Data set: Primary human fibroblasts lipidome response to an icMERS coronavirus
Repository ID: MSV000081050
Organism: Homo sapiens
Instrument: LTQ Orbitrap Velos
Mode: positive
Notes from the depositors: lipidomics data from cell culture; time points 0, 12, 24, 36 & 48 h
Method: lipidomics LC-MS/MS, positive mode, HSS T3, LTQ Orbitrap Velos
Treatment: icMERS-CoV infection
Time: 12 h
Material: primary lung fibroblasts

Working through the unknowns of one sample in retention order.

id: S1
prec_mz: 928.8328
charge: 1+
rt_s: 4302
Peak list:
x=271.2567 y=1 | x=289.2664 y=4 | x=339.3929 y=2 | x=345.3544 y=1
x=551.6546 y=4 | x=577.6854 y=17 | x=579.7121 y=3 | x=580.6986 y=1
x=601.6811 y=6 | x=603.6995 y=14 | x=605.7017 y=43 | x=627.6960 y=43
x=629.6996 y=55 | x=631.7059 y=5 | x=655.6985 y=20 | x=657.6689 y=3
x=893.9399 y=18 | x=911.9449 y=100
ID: Ion formula probably C59H110NO6+. This scan alone may not settle the call.

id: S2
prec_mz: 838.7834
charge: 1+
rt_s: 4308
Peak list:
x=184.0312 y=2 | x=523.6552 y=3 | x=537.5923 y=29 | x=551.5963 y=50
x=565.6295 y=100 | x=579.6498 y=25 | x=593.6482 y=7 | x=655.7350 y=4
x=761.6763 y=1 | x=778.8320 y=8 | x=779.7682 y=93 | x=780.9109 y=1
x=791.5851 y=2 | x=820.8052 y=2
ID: The ion is C52H104NO6+. This scan alone may not settle the call.

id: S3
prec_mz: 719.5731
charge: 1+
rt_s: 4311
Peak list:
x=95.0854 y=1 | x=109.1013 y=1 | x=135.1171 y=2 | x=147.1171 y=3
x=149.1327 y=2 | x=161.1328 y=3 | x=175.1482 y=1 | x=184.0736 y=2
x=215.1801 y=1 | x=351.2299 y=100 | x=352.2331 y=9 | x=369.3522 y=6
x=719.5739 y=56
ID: Probably CE 22:6, C49H76O2, as [M+Na]+. (p = 0.79).
Fragment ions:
351.2299: C22H32NaO2+
369.3522: C27H45+
719.5739: C49H76NaO2+ (precursor)
